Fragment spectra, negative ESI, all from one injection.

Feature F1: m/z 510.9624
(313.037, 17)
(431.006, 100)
Best ion formula, uncertain: C17H12NaO13S2-. Another ion of the same compound would help confirm this. Retention time: 4.6 min. CE 30.
Assigned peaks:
  m/z 431.006 C17H12NaO10S- (loss of SO3)

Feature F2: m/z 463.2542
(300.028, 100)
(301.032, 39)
Best ion formula, uncertain: C22H39O10-. A better scan would help confirm this. Much of the strong signal is not assigned to this ion. Retention time: 4.4 min. CE 30.

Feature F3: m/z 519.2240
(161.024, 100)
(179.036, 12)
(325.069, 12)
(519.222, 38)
Best ion formula, uncertain: C27H35O10-. Retention time: 4.7 min. CE 30.
Assigned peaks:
  m/z 161.024 C9H5O3-
  m/z 179.036 C9H7O4-
  m/z 519.222 precursor

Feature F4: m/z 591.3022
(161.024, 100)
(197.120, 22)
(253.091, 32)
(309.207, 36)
Best ion formula, uncertain: C28H47O13-. A better scan would help confirm this. Retention time: 4.8 min. CE 30.
Assigned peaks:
  m/z 161.024 C9H5O3-
  m/z 253.091 C9H17O8-
  m/z 309.207 C18H29O4-

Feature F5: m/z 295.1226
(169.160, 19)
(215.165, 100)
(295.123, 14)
Best ion formula, uncertain: C12H23O6S-. A better scan would help confirm this. Retention time: 4.5 min. CE 30.
Assigned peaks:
  m/z 169.160 C11H21O- (loss of CH2O5S)
  m/z 215.165 C12H23O3- (loss of SO3)
  m/z 295.123 precursor

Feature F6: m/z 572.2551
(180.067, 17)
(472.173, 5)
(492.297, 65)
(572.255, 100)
C27H42NO10S-; most likely C27H43NO10S as [M-H]-. No structure assigned. A better scan would help confirm this. Retention time: 4.4 min. CE 30.
Assigned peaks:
  m/z 180.067 C9H10NO3-
  m/z 492.297 C27H42NO7- (loss of SO3)
  m/z 572.255 precursor

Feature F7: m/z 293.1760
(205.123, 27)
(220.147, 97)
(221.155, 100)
Tentatively CC(C)(C)C1=CC(O)(CCC(=O)O)C=C(C(C)(C)C)C1=O (C17H26O4, [M-H]-). Class: Prenol lipids. Retention time: 4.8 min. CE 30.
Possible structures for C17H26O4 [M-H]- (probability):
  CC(C)(C)C1=CC(O)(CCC(=O)O)C=C(C(C)(C)C)C1=O 0.63
  2-(3,5-ditert-butyl-4-hydroxyphenoxy)propanoic acid, CC(Oc1cc(C(C)(C)C)c(O)c(C(C)(C)C)c1)C(=O)O 0.08
  3-(3,5-ditert-butyl-4-hydroxyphenoxy)propanoic acid, CC(C)(C)c1cc(OCCC(=O)O)cc(C(C)(C)C)c1O 0.03
  none of these 0.26
Assigned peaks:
  m/z 205.123 C13H17O2- (loss of C4H8O2)
  m/z 220.147 C14H20O2-•
  m/z 221.155 C14H21O2- (loss of C3H4O2)

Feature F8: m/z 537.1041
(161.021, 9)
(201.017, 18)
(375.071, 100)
Tentatively 3,4-di-O-caffeoylquinic acid, O=C(C=Cc1ccc(O)c(O)c1)OC1CC(O)(C(=O)O)CC(O)C1OC(=O)C=Cc1ccc(O)c(O)c1 (C25H24O12, [M+Na-2H]-). Class: Organooxygen compounds. Another ion of the same compound would help confirm this. Retention time: 4.8 min. CE 30.
Assigned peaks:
  m/z 161.021 C7H6NaO3-
  m/z 201.017 C9H6NaO4-

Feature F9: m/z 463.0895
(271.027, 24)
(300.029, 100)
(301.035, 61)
[M-H]- of C21H20O12; probably Hyperoside, O=c1c(OC2OC(CO)C(O)C(O)C2O)c(-c2ccc(O)c(O)c2)oc2cc(O)cc(O)c12 or a near isomer. Class: Flavonoids. Retention time: 4.7 min. CE 30.
Possible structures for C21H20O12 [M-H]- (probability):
  Hyperoside, O=c1c(OC2OC(CO)C(O)C(O)C2O)c(-c2ccc(O)c(O)c2)oc2cc(O)cc(O)c12 0.28
  Isoquercitroside, O=c1c(OC2OC(C(O)CO)C(O)C2O)c(-c2ccc(O)c(O)c2)oc2cc(O)cc(O)c12 0.09
  none of these 0.63
Assigned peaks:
  m/z 300.029 C15H8O7-•
  m/z 301.035 C15H9O7- (loss of C6H10O5)

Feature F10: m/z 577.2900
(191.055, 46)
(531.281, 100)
Best ion formula, uncertain: C27H45O13-. Retention time: 4.8 min. CE 30.
Assigned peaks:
  m/z 191.055 C7H11O6-
  m/z 531.281 C26H43O11- (loss of CH2O2)

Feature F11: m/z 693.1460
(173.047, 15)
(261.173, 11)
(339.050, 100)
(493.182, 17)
C34H29O16-; most likely C34H30O16 as [M-H]-. No structure assigned. A better scan would help confirm this. Retention time: 4.8 min. CE 30.
Assigned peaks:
  m/z 339.050 C18H11O7-

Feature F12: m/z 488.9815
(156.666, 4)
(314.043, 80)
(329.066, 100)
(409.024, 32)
Best ion formula, uncertain: C17H13O13S2-. Retention time: 4.7 min. CE 30.
Possible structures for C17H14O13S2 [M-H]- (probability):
  6-Hydroxyluteolin 6,3'-dimethyl ether 7,4'-disulfate, COc1cc(-c2cc(=O)c3c(O)c(OC)c(OS(=O)(=O)O)cc3o2)ccc1OS(=O)(=O)O 0.13
  Ombuin 3,3'-di-O-sulfate, COc1cc(O)c2c(=O)c(OS(=O)(=O)O)c(-c3ccc(OC)c(OS(=O)(=O)O)c3)oc2c1 0.04
  none of these 0.83
Assigned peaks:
  m/z 314.043 C16H10O7-•
  m/z 409.024 C17H13O10S- (loss of SO3)

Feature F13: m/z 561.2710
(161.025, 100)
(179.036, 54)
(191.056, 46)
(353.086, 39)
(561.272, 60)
C30H41O10-; most likely C30H42O10 as [M-H]-. No structure assigned. A better scan would help confirm this. Retention time: 4.8 min. CE 30.
Assigned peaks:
  m/z 161.025 C9H5O3-
  m/z 191.056 C7H11O6-
  m/z 353.086 C16H17O9-
  m/z 561.272 precursor

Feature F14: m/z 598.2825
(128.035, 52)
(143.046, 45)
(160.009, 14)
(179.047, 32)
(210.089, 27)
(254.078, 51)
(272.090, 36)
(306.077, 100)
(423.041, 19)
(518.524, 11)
Best ion formula, uncertain: C28H44N3O9S-. Class: Carboxylic acids and derivatives. Retention time: 4.6 min. CE 30.
Assigned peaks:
  m/z 128.035 C5H6NO3-
  m/z 143.046 C5H7N2O3-
  m/z 254.078 C10H12N3O5-
  m/z 272.090 C12H16O7-•

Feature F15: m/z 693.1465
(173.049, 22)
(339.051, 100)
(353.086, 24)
Ion formula C34H29O16-; adduct and structure open. Retention time: 4.7 min. CE 30.
Assigned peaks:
  m/z 339.051 C18H11O7-
  m/z 353.086 C16H17O9-

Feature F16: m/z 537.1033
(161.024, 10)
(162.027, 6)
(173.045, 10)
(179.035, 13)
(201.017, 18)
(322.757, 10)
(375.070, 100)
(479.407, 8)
Likely 3,4-di-O-caffeoylquinic acid, O=C(C=Cc1ccc(O)c(O)c1)OC1CC(O)(C(=O)O)CC(O)C1OC(=O)C=Cc1ccc(O)c(O)c1 (C25H24O12, [M+Na-2H]-). Class: Organooxygen compounds. Another ion of the same compound would help confirm this. Retention time: 4.4 min. CE 30.
Assigned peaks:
  m/z 161.024 C9H5O3- (*C(=O)C=Cc1ccc(O)c(O)c1)
  m/z 173.045 C7H9O5-
  m/z 179.035 C9H7O4- caffeate
  m/z 201.017 C9H6NaO4-

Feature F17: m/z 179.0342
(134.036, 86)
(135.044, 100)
Ion formula C9H7O4-; adduct and structure open. Possibly formed in the source. Retention time: 4.8 min. CE 30.
Assigned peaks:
  m/z 135.044 C8H7O2- (loss of CO2)

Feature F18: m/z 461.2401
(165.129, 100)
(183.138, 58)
Best ion formula, uncertain: C22H37O10-. Retention time: 4.4 min. CE 30.
Assigned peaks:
  m/z 165.129 C11H17O-
  m/z 183.138 C11H19O2-

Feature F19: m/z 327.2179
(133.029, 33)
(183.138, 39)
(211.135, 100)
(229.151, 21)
Tentatively the lipid FA 18:2;O3 (C18H32O5, [M-H]-). Retention time: 4.5 min. CE 30.
Assigned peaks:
  m/z 133.029 C8H5O2- (loss of C10H26O3)
  m/z 183.138 C11H19O2- (loss of C7H12O3)
  m/z 211.135 C12H19O3- (loss of C6H12O2)

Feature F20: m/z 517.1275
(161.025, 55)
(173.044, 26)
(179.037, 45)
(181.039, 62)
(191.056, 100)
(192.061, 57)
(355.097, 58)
Best ion formula, uncertain: C25H23O12-. The selected precursor is its M+2 isotope peak. Retention time: 4.6 min. CE 30.

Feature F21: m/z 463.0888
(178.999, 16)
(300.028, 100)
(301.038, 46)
[M-H]- of C21H20O12; probably Hyperoside, O=c1c(OC2OC(CO)C(O)C(O)C2O)c(-c2ccc(O)c(O)c2)oc2cc(O)cc(O)c12 or a near isomer. Class: Flavonoids. Retention time: 4.9 min. CE 30.
Possible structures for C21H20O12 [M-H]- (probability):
  Hyperoside, O=c1c(OC2OC(CO)C(O)C(O)C2O)c(-c2ccc(O)c(O)c2)oc2cc(O)cc(O)c12 0.28
  Isoquercitroside, O=c1c(OC2OC(C(O)CO)C(O)C2O)c(-c2ccc(O)c(O)c2)oc2cc(O)cc(O)c12 0.09
  none of these 0.63
Assigned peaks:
  m/z 300.028 C15H8O7-•

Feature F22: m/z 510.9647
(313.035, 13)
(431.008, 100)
Best ion formula, uncertain: C17H12NaO13S2-. Another ion of the same compound would help confirm this. Retention time: 4.9 min. CE 30.

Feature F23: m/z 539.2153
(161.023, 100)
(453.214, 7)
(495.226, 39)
C26H35O12-; most likely C26H36O12 as [M-H]-. No structure assigned. A better scan would help confirm this. Retention time: 4.8 min. CE 30.
Assigned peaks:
  m/z 161.023 C9H5O3-
  m/z 453.214 C23H33O9- (loss of C3H2O3)
  m/z 495.226 C25H35O10- (loss of CO2)

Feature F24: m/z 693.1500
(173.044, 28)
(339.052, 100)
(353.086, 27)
C34H29O16-; most likely C34H30O16 as [M-H]-. No structure assigned. Retention time: 4.8 min. CE 30.
Assigned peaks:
  m/z 339.052 C18H11O7-
  m/z 353.086 C16H17O9-

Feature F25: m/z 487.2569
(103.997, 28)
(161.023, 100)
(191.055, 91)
Best ion formula, uncertain: C24H39O10-. Another ion of the same compound would help confirm this. Much of the strong signal is not assigned to this ion. Retention time: 4.4 min. CE 30.

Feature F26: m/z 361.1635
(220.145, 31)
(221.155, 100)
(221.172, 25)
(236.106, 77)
Tentatively CC(C)(C)C1=CC(O)(CCC(=O)O)C=C(C(C)(C)C)C1=O (C17H26O4, [M-H+HCOONa]-). Another ion of the same compound would help confirm this. Retention time: 4.9 min. CE 30.
Assigned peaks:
  m/z 221.155 C14H21O2- (loss of C4H5NaO4)
  m/z 236.106 C13H16O4-•

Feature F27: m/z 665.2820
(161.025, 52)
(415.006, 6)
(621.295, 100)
Best ion formula, uncertain: C33H45O14-. A better scan would help confirm this. Retention time: 4.6 min. CE 30.

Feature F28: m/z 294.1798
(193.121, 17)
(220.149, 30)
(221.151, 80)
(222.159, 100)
Ion formula C17H25O4-; adduct and structure open. The selected precursor is its M+1 isotope peak. Retention time: 4.9 min. CE 30.

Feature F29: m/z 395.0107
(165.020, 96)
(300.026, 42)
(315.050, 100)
C16H11O10S-; most likely C16H12O10S as [M-H]-. No structure assigned. Class: Flavonoids. Retention time: 4.9 min. CE 30.
Possible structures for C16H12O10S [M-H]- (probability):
  Rhamnetin 3-O-sulfate, COc1cc(O)c2c(=O)c(OS(=O)(=O)O)c(-c3ccc(O)c(O)c3)oc2c1 0.07
  COc1cc(O)c2c(=O)c(O)c(-c3ccc(O)c(OS(=O)(=O)O)c3)oc2c1 (in silico) 0.07
  none of these 0.86
Assigned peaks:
  m/z 165.020 C8H5O4-
  m/z 300.026 C15H8O7-•
  m/z 315.050 C16H11O7- (loss of SO3)

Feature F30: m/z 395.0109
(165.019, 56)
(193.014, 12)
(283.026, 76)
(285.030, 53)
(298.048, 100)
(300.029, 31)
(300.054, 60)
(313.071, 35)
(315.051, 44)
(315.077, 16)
Best ion formula, uncertain: C16H11O10S-. Retention time: 4.6 min. CE 30.
Assigned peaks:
  m/z 165.019 C8H5O4-
  m/z 193.014 C9H5O5-
  m/z 298.048 C16H10O6-•
  m/z 315.051 C16H11O7- (loss of SO3)

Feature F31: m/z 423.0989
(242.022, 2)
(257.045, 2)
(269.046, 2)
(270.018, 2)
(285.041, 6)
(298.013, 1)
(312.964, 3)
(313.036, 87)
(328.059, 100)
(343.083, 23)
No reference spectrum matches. Ranked ion formulas (unconfirmed): C17H19N4O7S- (score 0.58, explains 95%). The first would be C17H20N4O7S as [M-H]-. The spectrum may be mixed. Retention time: 4.5 min. CE 30.

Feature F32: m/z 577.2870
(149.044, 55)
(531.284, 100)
Best ion formula, uncertain: C27H45O13-. A better scan would help confirm this. Retention time: 4.8 min. CE 30.

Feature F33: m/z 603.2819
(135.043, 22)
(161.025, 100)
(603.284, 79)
Best ion formula, uncertain: C32H43O11-. Retention time: 4.7 min. CE 30.
Assigned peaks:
  m/z 161.025 C9H5O3-
  m/z 603.284 precursor

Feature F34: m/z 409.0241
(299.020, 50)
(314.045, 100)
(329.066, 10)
C17H13O10S-; most likely C17H14O10S as [M-H]-. No structure assigned. Retention time: 4.9 min. CE 30.

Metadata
Organism or sample type: Ipomoea batatas
Mass spectrometer: Shimadzu LCMS-9030
Study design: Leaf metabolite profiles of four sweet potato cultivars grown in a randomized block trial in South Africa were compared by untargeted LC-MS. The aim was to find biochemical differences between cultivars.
Extract: 80% methanol
Method: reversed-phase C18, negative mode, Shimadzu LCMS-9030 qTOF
Material: leaves
Strain: Atacama
Project: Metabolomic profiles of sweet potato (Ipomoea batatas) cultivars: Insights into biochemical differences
